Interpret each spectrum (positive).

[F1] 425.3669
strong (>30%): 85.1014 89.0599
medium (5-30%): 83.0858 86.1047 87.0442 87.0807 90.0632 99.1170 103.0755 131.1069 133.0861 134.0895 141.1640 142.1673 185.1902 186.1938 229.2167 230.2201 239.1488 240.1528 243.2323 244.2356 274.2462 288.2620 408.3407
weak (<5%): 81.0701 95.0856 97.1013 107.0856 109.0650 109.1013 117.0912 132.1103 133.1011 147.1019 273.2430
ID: Tentatively Laureth-5, CCCCCCCCCCCCOCCOCCOCCOCCOCCO or a related isomer (C22H46O6, [M+NH4]+). Likely class: Organooxygen compounds. The selected precursor is its M+1 isotope peak. (p = 0.66). Elutes at 10.9 min.

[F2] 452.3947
strong (>30%): 85.1014 [C6H13+] 89.0599 239.1487 [C10H23O6+]
medium (5-30%): 81.0702 [C6H9+] 83.0856 [C6H11+] 85.0651 [C5H9O+] 93.0700 [C7H9+] 95.0492 [C6H7O+] 95.0856 [C7H11+] 97.0650 [C6H9O+] 105.0700 [C8H9+] 107.0856 [C8H11+] 109.0649 [C7H9O+] 109.1014 [C8H13+] 111.0806 [C7H11O+] 119.0857 [C9H11+] 121.1012 [C9H13+] 123.0806 [C8H11O+] 125.0963 [C8H13O+] 131.1071 [C7H15O2+] 133.0861 133.1014 [C10H13+] 135.1171 [C10H15+] 141.1639 [C10H21+] 143.0858 [C11H11+] 145.1013 [C11H13+] 159.1172 [C12H15+] 163.1115 [C11H15O+] 165.1269 [C11H17O+] 171.1168 [C13H15+] 185.1897 [C12H25O+] 229.2163 [C14H29O2+] 243.2324 [C15H31O2+] 287.2588 403.2492 407.3376 [C22H47O6+ (loss of C2H7N)]
ID: Ion formula probably C24H54NO6+. (p = 0.50). Elutes at 10.9 min.
Chance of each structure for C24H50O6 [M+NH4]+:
- CCCCCCCCCCCCCCOCCOCCOCCOCCOCCO 0.16
- something else 0.84

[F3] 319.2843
strong (>30%): 85.1014 [C6H13+] 103.0754 [C5H11O2+]
medium (5-30%): 83.0857 [C6H11+] 87.0806 [C5H11O+] 89.0598 95.0855 [C7H11+] 99.1169 [C7H15+] 109.1012 [C8H13+] 117.0911 [C6H13O2+] 151.0967 [C6H15O4+] 259.2053 287.2005 301.2169
weak (<5%): 81.0701 [C6H9+] 85.0649 93.0701 97.1013 107.0856 [C8H11+] 117.0546 [C5H9O3+] 119.0855 121.1013 123.1170 133.0861 133.1012 135.1169 141.1638 [C10H21+] 145.1011 147.1171 159.1170 171.1171 185.1328 185.1898 241.1954 243.2322 [C15H31O2+ (loss of C3H8O2)] 263.1646 269.1897
ID: [M+H]+ of C18H38O4; probably Triethylene Glycol Monododecyl Ether, CCCCCCCCCCCCOCCOCCOCCO or a near isomer. Likely class: Organooxygen compounds. A better scan would help confirm this. (p = 0.74). Elutes at 10.9 min.
Chance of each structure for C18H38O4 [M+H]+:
- Triethylene Glycol Monododecyl Ether, CCCCCCCCCCCCOCCOCCOCCO 0.74
- something else 0.26

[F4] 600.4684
strong (>30%): 89.0599 [C4H9O2+] 133.0861 [C6H13O3+]
medium (5-30%): 85.1014 [C6H13+] 87.0442 [C4H7O2+] 117.0911 [C6H13O2+] 177.1124 [C8H17O4+] 257.2479 [C16H33O2+] 583.4425 [C30H63O10+ (loss of NH3)]
weak (<5%): 97.1014 [C7H13+] 111.1170 131.0705 213.2216 221.1383 301.2741 [C18H37O3+] 415.2543 600.4693 [C30H66NO10+ (precursor)]
ID: Tentatively CCCCCCCCCCOCC(C)OCC(C)OCCOCCOCCOCCOCCOCCOCCO or a related isomer (C30H62O10, [M+NH4]+). Likely class: Organooxygen compounds. (p = 0.50). Elutes at 10.9 min.
Chance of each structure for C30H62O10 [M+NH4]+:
- CCCCCCCCCCOCC(C)OCC(C)OCCOCCOCCOCCOCCOCCOCCO 0.50
- Polidocanol, CCCCCCCCCCCCOCCOCCOCCOCCOCCOCCOCCOCCOCCO 0.03
- something else 0.47

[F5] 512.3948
strong (>30%): 89.0598 133.0860
medium (5-30%): 85.1013 [C6H13+] 97.1013 [C7H13+] 142.1591 [C9H20N+] 170.1177 [C9H16NO2+] 172.1333 [C9H18NO2+] 177.1123 202.1439 [C10H20NO3+] 257.2477 [C16H33O2+] 279.2321 [C18H31O2+] 327.2017 495.3895
weak (<5%): 83.0857 87.0442 95.0856 107.0856 111.1169 117.0911 [C6H13O2+] 125.0962 128.1434 140.1070 153.0911 156.1749 183.1382 186.1489 203.1277 213.2214 221.1383 233.2266 239.1489 283.1754 301.2740 [C18H37O3+] 311.2582 356.2433 512.3977 [C29H54NO6+ (precursor)]
ID: Ion formula probably C29H54NO6+. (p = 0.75). Elutes at 10.9 min.

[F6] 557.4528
strong (>30%): 89.0599 133.0861
medium (5-30%): 85.1014 [C6H13+] 87.0443 [C4H7O2+] 90.0632 97.1013 [C7H13+] 117.0912 [C6H13O2+] 134.0894 142.1592 [C9H20N+] 170.1178 [C9H16NO2+] 172.1333 [C9H18NO2+] 177.1124 178.1156 202.1440 [C10H20NO3+] 258.2513 279.2325 [C18H31O2+] 512.3952 [C29H54NO6+ (loss of C2H7N)] 540.4197
weak (<5%): 81.0701 83.0858 86.1047 95.0856 111.1169 125.0964 128.1434 140.1072 156.1750 [C10H22N+] 186.1491 203.1279 221.1380 257.2479 [C16H33O2+] 302.2773 311.2585 [C19H35O3+] 356.2431 371.2281 372.2320
ID: The ion is C31H61N2O6+. A better scan would help confirm this. (p = 0.96). Elutes at 10.9 min.

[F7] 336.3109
strong (>30%): 85.1014 [C6H13+] 103.0754 [C5H11O2+] 243.2322 [C15H31O2+ (loss of C3H11NO2)]
medium (5-30%): 83.0858 [C6H11+] 87.0806 [C5H11O+] 89.0598 99.1169 [C7H15+] 141.1639 [C10H21+] 151.0967 [C6H15O4+] 185.1902 319.2846 [C18H39O4+ (loss of NH3)]
weak (<5%): 97.1013 117.0547 301.2740
ID: Tentatively Triethylene Glycol Monododecyl Ether, CCCCCCCCCCCCOCCOCCOCCO or a related isomer (C18H38O4, [M+NH4]+). (p = 0.60). Elutes at 10.9 min.

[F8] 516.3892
strong (>30%): 95.0493 [C6H7O+] 109.1013 [C8H13+] 169.0863 [C9H13O3+]
medium (5-30%): 81.0701 [C6H9+] 83.0494 [C5H7O+] 85.0652 [C5H9O+] 89.0599 93.0700 [C7H9+] 95.0858 [C7H11+] 105.0699 [C8H9+] 107.0857 [C8H11+] 109.0649 [C7H9O+] 111.0805 [C7H11O+] 119.0856 [C9H11+] 121.1014 [C9H13+] 123.1167 [C9H15+] 133.1014 [C10H13+] 135.0808 [C9H11O+] 135.1168 [C10H15+] 137.0600 [C8H9O2+] 141.0911 [C8H13O2+] 145.1015 [C11H13+] 147.1168 [C11H15+] 149.0967 [C10H13O+] 151.1120 [C10H15O+] 159.1172 [C12H15+] 165.0918 [C10H13O2+] 172.9559 177.1273 [C12H17O+] 193.1591 [C13H21O+] 195.1380 [C12H19O2+] 215.1799 [C16H23+] 335.2236 353.2332 421.2967 439.3059 [C25H43O6+ (loss of C3H11NO)]
ID: C28H54NO7+; most likely C28H50O7 as [M+NH4]+. No structure assigned. A better scan would help confirm this. (p = 0.76). Elutes at 10.9 min.

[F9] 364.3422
strong (>30%): 85.1014 [C6H13+] 89.0599 103.0755 [C5H11O2+] 243.2322 319.2850 [C18H39O4+ (loss of C2H7N)]
medium (5-30%): 81.0703 [C6H9+] 83.0859 [C6H11+] 86.1047 87.0806 [C5H11O+] 90.0630 99.1169 [C7H15+] 133.0860 141.1639 [C10H21+] 151.0972 [C6H15O4+] 151.1111 [C10H15O+] 185.1906 [C12H25O+] 241.2166 301.2746 [C18H37O3+ (loss of C2H9NO)] 315.1956 364.3437 [C20H46NO4+ (precursor)]
weak (<5%): 85.0651 87.0443 [C4H7O2+] 93.0700 95.0857 [C7H11+] 97.1014 101.0600 107.0703 107.0858 109.0650 109.1015 [C8H13+] 117.0910 [C6H13O2+] 121.1016 133.1016 165.1280 195.1218 315.2317
ID: Ion formula probably C20H46NO4+. (p = 0.82). Elutes at 11.0 min.

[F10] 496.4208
strong (>30%): 89.0599 133.0861 451.3634 [C24H51O7+ (loss of C2H7N)] 496.4215 [C26H58NO7+ (precursor)]
medium (5-30%): 85.1014 [C6H13+] 177.1124 257.2478 [C16H33O2+] 283.1754 [C12H27O7+] 301.2745
weak (<5%): 87.0444 97.1014 [C7H13+] 99.1171 109.1015 111.1168 117.0912 195.1228 213.2218 221.1376 239.1488 407.3380
ID: Tentatively 3,6,9,12,15,18-Hexaoxadotriacontan-1-ol, CCCCCCCCCCCCCCOCCOCCOCCOCCOCCOCCO or a related isomer (C26H54O7, [M+NH4]+). Likely class: Organooxygen compounds. (p = 0.59). Elutes at 11.0 min.
Chance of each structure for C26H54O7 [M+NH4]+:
- 3,6,9,12,15,18-Hexaoxadotriacontan-1-ol, CCCCCCCCCCCCCCOCCOCCOCCOCCOCCOCCO 0.59
- something else 0.41

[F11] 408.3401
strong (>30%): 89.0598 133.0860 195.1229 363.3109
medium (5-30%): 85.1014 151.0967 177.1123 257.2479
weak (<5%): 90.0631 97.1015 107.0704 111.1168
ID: Tentatively Laureth-5, CCCCCCCCCCCCOCCOCCOCCOCCOCCO or a related isomer (C22H46O6, [M+H]+). The selected precursor is its M+1 isotope peak. (p = 0.50). Elutes at 11.0 min.

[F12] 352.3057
strong (>30%): 85.1014 [C6H13+] 86.0602 [C4H8NO+] 87.0442 [C4H7O2+] 89.0599 103.0755 [C5H11O2+] 131.0704 [C6H11O3+] 147.1018 [C7H15O3+] 288.2538 [C16H34NO3+ (loss of C2H8O2)]
medium (5-30%): 77.0600 [C3H9O2+] 81.0702 [C6H9+] 83.0858 [C6H11+] 163.0967 [C7H15O4+] 165.1126 [C7H17O4+]
weak (<5%): 95.0857 [C7H11+] 97.1014 [C7H13+] 99.1170 109.1012 139.1482 148.0970 [C6H14NO3+] 229.2166 335.2959
ID: Ion formula probably C18H42NO5+. This ion alone may not settle the call. (p = 0.81). Elutes at 11.0 min.

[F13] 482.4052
strong (>30%): 85.1014 [C6H13+] 89.0599 133.0861
medium (5-30%): 81.0701 [C6H9+] 83.0858 [C6H11+] 87.0442 [C4H7O2+] 87.0807 [C5H11O+] 95.0855 [C7H11+] 97.1013 [C7H13+] 99.1170 [C7H15+] 117.0911 [C6H13O2+] 131.1068 [C7H15O2+] 141.1640 [C10H21+] 175.1337 [C9H19O3+] 177.1130 185.1902 [C12H25O+] 229.2165 [C14H29O2+] 273.2429 283.1757 [C12H27O7+] 301.0604 465.3789 [C25H53O7+ (loss of NH3)]
weak (<5%): 85.0652 93.0699 103.0754 [C5H11O2+] 105.0701 107.0856 109.1012 111.1167 117.0547 119.0857 121.1013 127.0757 [C7H11O2+] 147.1171 223.0636 225.0630 287.2581
ID: Tentatively CCCCCCCCCCCCCOCCOCCOCCOCCOCCOCCO or a related isomer (C25H52O7, [M+NH4]+). Likely class: Organooxygen compounds. (p = 0.50). Elutes at 11.0 min.

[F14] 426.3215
strong (>30%): 233.1539 [C15H21O2+] 349.2379 [C21H33O4+ (loss of C3H11NO)]
medium (5-30%): 85.0650 [C5H9O+] 89.0598 261.1853 317.2117
weak (<5%): 81.0701 90.0633 95.0856 107.0856 109.0649 109.1015 121.1014 125.0963 133.0860 133.1012 135.0804 175.1480 193.1226 [C12H17O2+] 265.1797 409.3440
ID: C24H44NO5+; most likely C24H40O5 as [M+NH4]+. No structure assigned. (p = 0.89). Elutes at 11.0 min.

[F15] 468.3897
strong (>30%): 89.0599 133.0861
medium (5-30%): 85.1014 [C6H13+] 177.1126 257.2480 [C16H33O2+] 283.1756 [C12H27O7+] 451.3638 [C24H51O7+ (loss of NH3)]
weak (<5%): 81.0702 83.0858 85.0650 87.0442 93.0701 95.0858 97.0649 97.1014 [C7H13+] 105.0702 107.0858 109.0650 109.1013 111.1169 [C8H15+] 115.0757 [C6H11O2+] 117.0911 119.0857 121.1014 123.1171 135.1171 147.1174 149.0239 195.1222 239.1484 301.2749
ID: C24H54NO7+; most likely C24H50O7 as [M+NH4]+. No structure assigned. Likely class: Organooxygen compounds. (p = 0.80). Elutes at 11.1 min.
Chance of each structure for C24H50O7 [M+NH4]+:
- Hexaethylene glycol monododecyl ether, CCCCCCCCCCCCOCCOCCOCCOCCOCCOCCO 0.38
- CCCCCCCCCCC(C)OCCOCCOCCOCCOCCOCCO (in silico) 0.05
- something else 0.57

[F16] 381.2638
strong (>30%): 89.0599 125.0963 [C8H13O+] 191.1069 [C12H15O2+] 203.1278 [C10H19O4+] 317.2117 [C20H29O3+ (loss of C2H8O2)] 349.2383 [C21H33O4+ (loss of CH4O)] 364.3145
medium (5-30%): 79.0545 [C6H7+] 81.0701 [C6H9+] 83.0858 [C6H11+] 85.1013 [C6H13+] 90.0632 93.0701 [C7H9+] 95.0857 [C7H11+] 97.1014 [C7H13+] 107.0857 [C8H11+] 109.0650 [C7H9O+] 109.1014 [C8H13+] 133.0861 134.0895 135.0807 [C9H11O+] 135.1170 [C10H15+] 153.0913 [C9H13O2+] 153.1274 [C10H17O+] 157.1225 [C9H17O2+] 163.0757 [C10H11O2+] 165.1276 [C11H17O+] 171.1020 [C9H15O3+] 177.1123 185.1171 [C10H17O3+] 195.1229 [C8H19O5+] 196.1264 231.1591 [C12H23O4+] 261.1855 [C17H25O2+] 289.2170 [C19H29O2+ (loss of C3H8O3)] 304.2360
ID: C22H37O5+; most likely C22H36O5 as [M+H]+. No structure assigned. (p = 0.82). Elutes at 11.1 min.

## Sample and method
Source given for the study: environmental samples
MS platform: Q Exactive
Study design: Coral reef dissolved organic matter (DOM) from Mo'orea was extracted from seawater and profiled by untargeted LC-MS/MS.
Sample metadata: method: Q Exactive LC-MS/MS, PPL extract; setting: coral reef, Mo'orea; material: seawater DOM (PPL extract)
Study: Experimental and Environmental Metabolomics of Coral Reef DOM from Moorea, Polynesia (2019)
